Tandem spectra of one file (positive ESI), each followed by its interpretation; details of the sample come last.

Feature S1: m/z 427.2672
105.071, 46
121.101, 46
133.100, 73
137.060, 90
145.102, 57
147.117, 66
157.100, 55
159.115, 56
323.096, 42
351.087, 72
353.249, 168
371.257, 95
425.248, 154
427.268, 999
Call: Formula: undetermined. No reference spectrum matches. RT = 4.6 min

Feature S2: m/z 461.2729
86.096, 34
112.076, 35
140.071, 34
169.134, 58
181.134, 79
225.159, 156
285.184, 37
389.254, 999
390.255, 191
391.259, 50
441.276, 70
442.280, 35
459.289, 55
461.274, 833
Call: Ion C21H42NaO9+, likely [M+Na]+ of C21H42O9; structure open. A better scan would help confirm this. Confidence 0.72. RT = 4.7 min.
Structure candidates for C21H42O9 [M+Na]+, most likely first: CC(O)COC(C)COC(C)COC(C)COC(C)COC(C)COCCC(=O)O 17%; CC(O)COC(C)COC(C)COC(C)COC(C)COC(C)COC(C)C(=O)O (in silico) 8%; none of these 75%

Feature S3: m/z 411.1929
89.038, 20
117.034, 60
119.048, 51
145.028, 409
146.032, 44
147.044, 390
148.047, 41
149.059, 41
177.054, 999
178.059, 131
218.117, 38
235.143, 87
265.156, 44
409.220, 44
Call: [M+H]+ of C23H26N2O5, probably COc1cc(C=CC(=O)NCCCCNC(=O)C=Cc2ccc(O)cc2)ccc1O. Confidence 0.72. RT = 4.2 min.
Structure candidates for C23H26N2O5 [M+H]+, most likely first: COc1cc(C=CC(=O)NCCCCNC(=O)C=Cc2ccc(O)cc2)ccc1O 72%; Coumaroyl feruloylputrescine, COc1cc(C=CC(=O)N(CCCCN)C(=O)C=Cc2ccc(O)cc2)ccc1O 4%; none of these 24%
Annotated peaks: 235.143 = C13H19N2O2+ (C10H8O3 lost); 177.054 = C10H9O3+ feruloyl acylium; 149.059 = C9H9O2+; 147.044 = C9H7O2+ coumaroyl acylium; 145.028 = C9H5O2+; 119.048 = C8H7O+; 117.034 = C8H5O+

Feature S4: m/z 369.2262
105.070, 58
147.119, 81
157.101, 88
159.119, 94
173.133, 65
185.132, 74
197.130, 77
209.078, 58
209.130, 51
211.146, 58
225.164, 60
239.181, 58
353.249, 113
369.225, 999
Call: Best ion formula, uncertain: C20H33O6+. This ion alone may not settle the call. Confidence 0.74. RT = 4.7 min.
Annotated peaks: 369.225 = C20H33O6+ precursor; 239.181 = C18H23+ (C2H10O6 lost); 225.164 = C17H21+ (C3H12O6 lost); 185.132 = C14H17+ (C6H16O6 lost); 173.133 = C13H17+ (C7H16O6 lost); 159.119 = C12H15+; 157.101 = C12H13+; 147.119 = C11H15+; 105.070 = C8H9+

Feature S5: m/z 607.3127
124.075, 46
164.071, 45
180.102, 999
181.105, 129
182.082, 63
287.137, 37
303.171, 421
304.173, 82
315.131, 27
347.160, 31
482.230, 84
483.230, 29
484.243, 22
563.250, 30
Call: Ion C33H43N4O7+, likely [M+H]+ of C33H42N4O7; structure open. Confidence 0.89. RT = 4.6 min.
Annotated peaks: 303.171 = C17H23N2O3+; 182.082 = C9H12NO3+; 180.102 = C10H14NO2+; 164.071 = C9H10NO2+; 124.075 = C7H10NO+

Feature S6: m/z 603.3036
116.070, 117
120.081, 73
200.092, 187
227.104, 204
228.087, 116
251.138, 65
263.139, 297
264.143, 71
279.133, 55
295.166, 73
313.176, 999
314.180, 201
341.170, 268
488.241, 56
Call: Best ion formula, uncertain: C30H43N4O9+. Confidence 0.53. RT = 4.5 min.
Annotated peaks: 488.241 = C25H34N3O7+ (C5H9NO2 lost); 313.176 = C15H25N2O5+; 295.166 = C15H23N2O4+; 263.139 = C14H19N2O3+; 251.138 = C13H19N2O3+; 228.087 = C10H14NO5+; 227.104 = C10H15N2O4+; 200.092 = C9H14NO4+; 120.081 = C8H10N+; 116.070 = C5H10NO2+

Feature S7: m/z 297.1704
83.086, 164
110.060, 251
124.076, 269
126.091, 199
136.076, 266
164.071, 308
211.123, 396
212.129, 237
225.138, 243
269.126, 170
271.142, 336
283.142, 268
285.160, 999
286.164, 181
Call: Best ion formula, uncertain: C16H25O5+. A better scan would help confirm this. Some main peaks are unassigned, so the spectrum may be mixed. RT = 4.3 min

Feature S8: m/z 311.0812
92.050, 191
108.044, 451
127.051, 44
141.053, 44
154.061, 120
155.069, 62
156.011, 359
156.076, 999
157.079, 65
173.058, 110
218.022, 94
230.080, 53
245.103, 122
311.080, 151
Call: [M+H]+ of C12H14N4O4S, probably Sulfadimethoxine, COc1cc(NS(=O)(=O)c2ccc(N)cc2)nc(OC)n1. Likely class: Benzene and substituted derivatives. Confidence 0.79. RT = 4.0 min.
Structure candidates for C12H14N4O4S [M+H]+, most likely first: Sulfadimethoxine, COc1cc(NS(=O)(=O)c2ccc(N)cc2)nc(OC)n1 79%; sulphamoprine, COc1cc(OC)nc(NS(=O)(=O)c2ccc(N)cc2)n1 9%; Sulfadoxine, COc1ncnc(NS(=O)(=O)c2ccc(N)cc2)c1OC 5%; none of these 7%
Annotated peaks: 311.080 = C12H15N4O4S+ precursor; 245.103 = C12H13N4O2+ (H2O2S lost); 156.076 = C6H10N3O2+ (C6H5NO2S lost); 156.011 = C6H6NO2S+ (C6H9N3O2 lost); 154.061 = C6H8N3O2+ (C6H7NO2S lost); 127.051 = C5H7N2O2+ (C7H8N2O2S lost); 108.044 = C6H6NO+; 92.050 = C6H6N+

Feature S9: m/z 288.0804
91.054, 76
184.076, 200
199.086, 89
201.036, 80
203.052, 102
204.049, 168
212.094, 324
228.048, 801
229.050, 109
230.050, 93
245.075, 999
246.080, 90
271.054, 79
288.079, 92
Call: Best ion formula, uncertain: C14H14N3O2S+. Confidence 0.53. RT = 4.1 min.
Annotated peaks: 288.079 = C14H14N3O2S+ precursor; 271.054 = C14H11N2O2S+ (NH3 lost); 245.075 = C13H13N2OS+ (HNCO lost); 228.048 = C13H10NOS+ (CH4N2O lost); 204.049 = C11H10NOS+ (C3H4N2O lost); 203.052 = C12H11OS+ (C2H3N3O lost); 201.036 = C12H9OS+ (C2H5N3O lost); 199.086 = C12H11N2O+ (C2H3NOS lost); 184.076 = C12H10NO+ (C2H4N2OS lost); 91.054 = C7H7+ (C7H7N3O2S lost)

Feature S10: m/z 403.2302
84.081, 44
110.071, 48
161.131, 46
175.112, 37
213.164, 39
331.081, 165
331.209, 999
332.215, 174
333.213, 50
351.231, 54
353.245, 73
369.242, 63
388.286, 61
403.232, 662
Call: Ion C18H36NaO8+, likely [M+Na]+ of C18H36O8; structure open. A better scan would help confirm this. Confidence 0.77. RT = 4.4 min.
Structure candidates for C18H36O8 [M+Na]+, most likely first: CC(O)COC(C)COC(C)COC(C)COC(C)COCCC(=O)O 23%; CCC(C)COCCOCCOCCOCCOCCOCCC(=O)O 9%; none of these 68%

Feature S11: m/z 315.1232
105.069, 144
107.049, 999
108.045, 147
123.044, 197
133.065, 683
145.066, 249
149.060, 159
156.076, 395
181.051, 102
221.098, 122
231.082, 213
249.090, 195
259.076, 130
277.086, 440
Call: Ion C18H19O5+, likely [M+H]+ of C18H18O5; structure open. Confidence 0.82. RT = 4.0 min.
Structure candidates for C18H18O5 [M+H]+, most likely first: 5-Hydroxyenterolactone, O=C1OCC(Cc2cccc(O)c2)C1Cc1cc(O)cc(O)c1 5%; 6-Hydroxyenterolactone, O=C1OCC(Cc2cccc(O)c2)C1Cc1cc(O)ccc1O 5%; 4'-Hydroxyenterolactone, O=C1OCC(Cc2ccc(O)c(O)c2)C1Cc1cccc(O)c1 5%; 4-Hydroxyenterolactone, O=C1OCC(Cc2cccc(O)c2)C1Cc1ccc(O)c(O)c1 5%; 7-Hydroxyenterolactone, O=C1OCC(Cc2cccc(O)c2)C1C(O)c1cccc(O)c1 3%; none of these 77%
Annotated peaks: 249.090 = C17H13O2+ (CH6O3 lost); 231.082 = C17H11O+ (CH8O4 lost); 221.098 = C16H13O+ (C2H6O4 lost); 181.051 = C9H9O4+ (C9H10O lost); 149.060 = C9H9O2+ (C9H10O3 lost); 145.066 = C10H9O+ (C8H10O4 lost); 133.065 = C9H9O+ (C9H10O4 lost); 123.044 = C7H7O2+ (C11H12O3 lost); 107.049 = C7H7O+; 105.069 = C8H9+

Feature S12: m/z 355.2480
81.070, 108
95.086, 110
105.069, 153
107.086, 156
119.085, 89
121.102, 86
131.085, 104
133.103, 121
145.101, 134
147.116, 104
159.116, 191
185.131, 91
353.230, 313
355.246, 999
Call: The ion is C20H35O5+. A better scan would help confirm this. Confidence 0.97. RT = 4.8 min.
Annotated peaks: 355.246 = C20H35O5+ precursor; 185.131 = C14H17+ (C6H18O5 lost); 159.116 = C12H15+ (C8H20O5 lost); 147.116 = C11H15+; 145.101 = C11H13+; 133.103 = C10H13+; 131.085 = C10H11+; 121.102 = C9H13+; 119.085 = C9H11+; 107.086 = C8H11+; 105.069 = C8H9+; 95.086 = C7H11+; 81.070 = C6H9+

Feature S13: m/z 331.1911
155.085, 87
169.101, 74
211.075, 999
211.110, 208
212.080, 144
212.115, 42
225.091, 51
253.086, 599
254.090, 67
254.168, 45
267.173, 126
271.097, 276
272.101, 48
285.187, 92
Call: Best ion formula, uncertain: C20H27O4+. A better scan would help confirm this. Some main peaks are unassigned, so the spectrum may be mixed. RT = 4.3 min

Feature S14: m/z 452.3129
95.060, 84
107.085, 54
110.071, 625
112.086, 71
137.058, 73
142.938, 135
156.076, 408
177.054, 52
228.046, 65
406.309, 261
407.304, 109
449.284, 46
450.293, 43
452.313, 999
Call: Ion C24H42N3O5+, likely [M+H]+ of C24H41N3O5; structure open. Confidence 0.90. RT = 4.4 min.
Structure candidates for C24H41N3O5 [M+H]+, most likely first: O=C(O)CCCCCCCCCCCCCCCCC(=O)NC(Cc1cnc[nH]1)C(=O)O (in silico) 12%; O=C(CCCCCCCC1OC1CCCCCCCCO)NC(Cc1cnc[nH]1)C(=O)O (in silico) 4%; none of these 84%
Annotated peaks: 452.313 = C24H42N3O5+ precursor; 406.309 = C23H40N3O3+ (CH2O2 lost); 156.076 = C6H10N3O2+; 112.086 = C5H10N3+; 110.071 = C5H8N3+; 107.085 = C8H11+; 95.060 = C5H7N2+

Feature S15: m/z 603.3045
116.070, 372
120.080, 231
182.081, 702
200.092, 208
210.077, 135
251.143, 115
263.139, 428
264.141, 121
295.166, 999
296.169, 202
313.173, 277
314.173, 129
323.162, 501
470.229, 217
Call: Ion C30H43N4O9+, likely [M+H]+ of C30H42N4O9; structure open. Confidence 0.88. RT = 4.1 min.
Annotated peaks: 470.229 = C25H32N3O6+ (C5H11NO3 lost); 295.166 = C15H23N2O4+; 263.139 = C14H19N2O3+; 251.143 = C18H19O+; 210.077 = C10H12NO4+; 200.092 = C9H14NO4+; 182.081 = C9H12NO3+; 120.080 = C8H10N+; 116.070 = C5H10NO2+

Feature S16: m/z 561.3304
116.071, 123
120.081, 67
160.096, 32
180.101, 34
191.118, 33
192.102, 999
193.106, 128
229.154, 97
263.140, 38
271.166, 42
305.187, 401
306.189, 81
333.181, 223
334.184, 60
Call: Best ion formula, uncertain: C29H45N4O7+. Confidence 0.62. RT = 4.2 min.
Annotated peaks: 305.187 = C17H25N2O3+; 271.166 = C13H23N2O4+; 229.154 = C11H21N2O3+; 192.102 = C11H14NO2+; 120.081 = C8H10N+; 116.071 = C5H10NO2+

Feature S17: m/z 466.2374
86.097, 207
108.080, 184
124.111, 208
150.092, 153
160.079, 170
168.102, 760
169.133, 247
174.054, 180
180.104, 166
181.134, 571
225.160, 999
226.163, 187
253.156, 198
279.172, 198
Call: Ion C23H36N3O5S+, likely [M+H]+ of C23H35N3O5S; structure open. Confidence 0.85. RT = 4.8 min.
Annotated peaks: 225.160 = C12H21N2O2+; 181.134 = C10H17N2O+; 174.054 = C10H8NO2+; 169.133 = C9H17N2O+; 168.102 = C9H14NO2+; 160.079 = C7H14NOS+; 150.092 = C9H12NO+; 124.111 = C8H14N+; 108.080 = C7H10N+; 86.097 = C5H12N+

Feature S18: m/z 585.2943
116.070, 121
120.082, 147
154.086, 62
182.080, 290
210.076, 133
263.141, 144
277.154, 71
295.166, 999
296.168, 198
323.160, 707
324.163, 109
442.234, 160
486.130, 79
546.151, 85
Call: Ion C30H41N4O8+, likely [M+H]+ of C30H40N4O8; structure open. A better scan would help confirm this. Confidence 0.71. RT = 4.6 min.
Annotated peaks: 295.166 = C15H23N2O4+; 277.154 = C15H21N2O3+; 210.076 = C10H12NO4+; 182.080 = C9H12NO3+; 154.086 = C8H12NO2+; 120.082 = C8H10N+; 116.070 = C5H10NO2+

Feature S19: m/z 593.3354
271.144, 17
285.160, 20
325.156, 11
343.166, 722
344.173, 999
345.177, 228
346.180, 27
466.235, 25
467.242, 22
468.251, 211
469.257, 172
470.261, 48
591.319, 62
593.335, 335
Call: Ion C33H45N4O6+, likely [M+H]+ of C33H44N4O6; structure open. Confidence 0.88. RT = 4.3 min.
Structure candidates for C33H44N4O6 [M+H]+, most likely first: CCC1=C(C)C(=O)NC1CC1=NC(=Cc2[nH]c(CC3NC(=O)C(CC)C3C)c(C)c2CCC(=O)O)C(CCC(=O)O)=C1C (in silico) 12%; CCC=C(C)C(Cc1[nH]c(C=C2N=C(CC3NC(=O)C(C)=C3CC)C(C)=C2CCC(=O)O)c(CCC(=O)O)c1C)NC=O 4%; none of these 84%
Annotated peaks: 593.335 = C33H45N4O6+ precursor; 469.257 = C28H37O6+ (C5H8N4 lost)

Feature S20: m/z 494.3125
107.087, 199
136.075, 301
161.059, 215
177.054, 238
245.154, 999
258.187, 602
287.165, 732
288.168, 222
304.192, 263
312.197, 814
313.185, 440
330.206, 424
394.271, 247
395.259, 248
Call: Ion C27H44NO7+, likely [M+H]+ of C27H43NO7; structure open. A better scan would help confirm this. Confidence 0.82. RT = 4.6 min.
Annotated peaks: 395.259 = C26H35O3+ (CH9NO4 lost); 330.206 = C20H28NO3+ (C7H16O4 lost); 304.192 = C18H26NO3+ (C9H18O4 lost); 287.165 = C18H23O3+; 258.187 = C17H24NO+; 245.154 = C16H21O2+; 177.054 = C10H9O3+; 161.059 = C10H9O2+; 136.075 = C8H10NO+; 107.087 = C8H11+

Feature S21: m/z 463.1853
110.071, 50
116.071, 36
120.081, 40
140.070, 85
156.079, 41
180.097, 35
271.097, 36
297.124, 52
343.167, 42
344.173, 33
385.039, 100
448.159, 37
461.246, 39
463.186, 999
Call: Best ion formula, uncertain: C24H28N2NaO6+. This ion alone may not settle the call. Confidence 0.73. RT = 4.3 min.
Annotated peaks: 463.186 = C24H28N2NaO6+ precursor; 120.081 = C8H10N+; 116.071 = C5H10NO2+

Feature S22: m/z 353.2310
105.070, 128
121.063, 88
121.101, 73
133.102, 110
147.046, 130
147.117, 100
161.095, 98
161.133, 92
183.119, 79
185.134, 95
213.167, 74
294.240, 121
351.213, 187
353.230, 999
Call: Best ion formula, uncertain: C20H33O5+. A better scan would help confirm this. Confidence 0.80. RT = 4.8 min.
Annotated peaks: 353.230 = C20H33O5+ precursor; 185.134 = C14H17+ (C6H16O5 lost); 183.119 = C14H15+ (C6H18O5 lost); 161.133 = C12H17+ (C8H16O5 lost); 161.095 = C11H13O+ (C9H20O4 lost); 147.117 = C11H15+; 147.046 = C9H7O2+; 133.102 = C10H13+; 121.101 = C9H13+; 121.063 = C8H9O+; 105.070 = C8H9+

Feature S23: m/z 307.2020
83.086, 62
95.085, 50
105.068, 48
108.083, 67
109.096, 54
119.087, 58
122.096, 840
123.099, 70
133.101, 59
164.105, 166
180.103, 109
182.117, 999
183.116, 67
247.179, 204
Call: Best ion formula, uncertain: C17H27N2O3+. Confidence 0.51. RT = 4.5 min.
Annotated peaks: 247.179 = C15H23N2O+ (C2H4O2 lost); 183.116 = C14H15+ (C3H12N2O3 lost); 182.117 = C10H16NO2+ (C7H11NO lost); 180.103 = C10H14NO2+ (C7H13NO lost); 133.101 = C10H13+ (C7H14N2O3 lost); 122.096 = C8H12N+ (C9H15NO3 lost); 119.087 = C9H11+ (C8H16N2O3 lost); 108.083 = C7H10N+ (C10H17NO3 lost); 105.068 = C8H9+; 95.085 = C7H11+; 83.086 = C6H11+

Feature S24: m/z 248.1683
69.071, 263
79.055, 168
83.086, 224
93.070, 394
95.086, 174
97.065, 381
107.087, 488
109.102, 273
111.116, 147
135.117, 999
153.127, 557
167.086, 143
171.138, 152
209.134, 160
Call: Ranked ion formulas (unconfirmed): C12H26NO2S+ 0.81. If right, neutral C12H25NO2S, [M+H]+. If C12H26NO2S+: main product ions: 171.138 C10H19O2+, 153.127 C10H17O+, 135.117 C10H15+, 111.116 C8H15+, 109.102 C8H13+, 107.087 C8H11+, 97.065 C6H9O+, 95.086 C7H11+, 93.070 C7H9+, 83.086 C6H11+, 79.055 C6H7+, 69.071 C5H9+. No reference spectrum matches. RT = 4.5 min

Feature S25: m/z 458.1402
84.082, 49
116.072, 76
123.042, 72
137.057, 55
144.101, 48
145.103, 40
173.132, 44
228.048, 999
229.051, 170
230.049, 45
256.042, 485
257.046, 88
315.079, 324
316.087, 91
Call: Low-mass fragments fit 116.072 C5H10NO2+. Ranked ion formulas (unconfirmed): C22H24N3O6S+ 0.22. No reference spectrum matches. RT = 4.6 min

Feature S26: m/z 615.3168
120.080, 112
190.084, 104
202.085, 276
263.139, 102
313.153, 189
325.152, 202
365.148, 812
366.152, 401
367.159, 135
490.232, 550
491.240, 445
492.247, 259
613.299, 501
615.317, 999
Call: [M+Na]+ of C33H44N4O6; best candidate, uncertain: Urobilinogen, CCC1=C(C)C(Cc2[nH]c(Cc3[nH]c(CC4NC(=O)C(C)=C4CC)c(C)c3CCC(=O)O)c(CCC(=O)O)c2C)NC1=O. Confidence 0.60. RT = 4.3 min.
Structure candidates for C33H44N4O6 [M+Na]+, most likely first: Urobilinogen, CCC1=C(C)C(Cc2[nH]c(Cc3[nH]c(CC4NC(=O)C(C)=C4CC)c(C)c3CCC(=O)O)c(CCC(=O)O)c2C)NC1=O 60%; CCC1=C(C)C(Cc2[nH]c(Cc3[nH]c(CC4NC(=O)C(CC)=C4C)c(C)c3CCC(=O)O)c(CCC(=O)O)c2C)NC1=O 5%; none of these 35%

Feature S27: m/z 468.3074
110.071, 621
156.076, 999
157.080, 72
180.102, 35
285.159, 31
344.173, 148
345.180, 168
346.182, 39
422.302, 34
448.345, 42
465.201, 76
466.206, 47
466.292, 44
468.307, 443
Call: Best ion formula, uncertain: C24H42N3O6+. Confidence 0.64. RT = 4.1 min.
Annotated peaks: 468.307 = C24H42N3O6+ precursor; 156.076 = C6H10N3O2+; 110.071 = C5H8N3+

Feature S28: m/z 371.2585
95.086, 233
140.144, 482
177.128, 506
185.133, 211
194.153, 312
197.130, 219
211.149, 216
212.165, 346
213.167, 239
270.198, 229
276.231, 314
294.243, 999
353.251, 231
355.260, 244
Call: The ion is C24H35O3+. Likely class: Steroids and steroid derivatives. Confidence 0.98. RT = 4.6 min.
Annotated peaks: 353.251 = C24H33O2+ (H2O lost); 211.149 = C16H19+ (C8H16O3 lost); 185.133 = C14H17+ (C10H18O3 lost); 177.128 = C12H17O+ (C12H18O2 lost); 95.086 = C7H11+

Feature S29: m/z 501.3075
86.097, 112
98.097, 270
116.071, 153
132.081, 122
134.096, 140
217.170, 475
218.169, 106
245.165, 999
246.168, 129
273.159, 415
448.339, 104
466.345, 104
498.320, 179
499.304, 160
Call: Low-mass fragments fit 116.071 C5H10NO2+, 98.097 C6H12N+, 86.097 C5H12N+. Formula: undetermined. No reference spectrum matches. RT = 4.5 min

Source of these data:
Organism: Mus musculus
Acquired on: maXis
Preparation in this study: Fecal samples extracted with methanol; C18 reversed-phase UHPLC, Bruker maXis Impact, positive polarity LC-MS/MS.
Sample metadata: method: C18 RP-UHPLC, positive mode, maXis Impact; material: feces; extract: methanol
Title: SEED Mouse Fecal
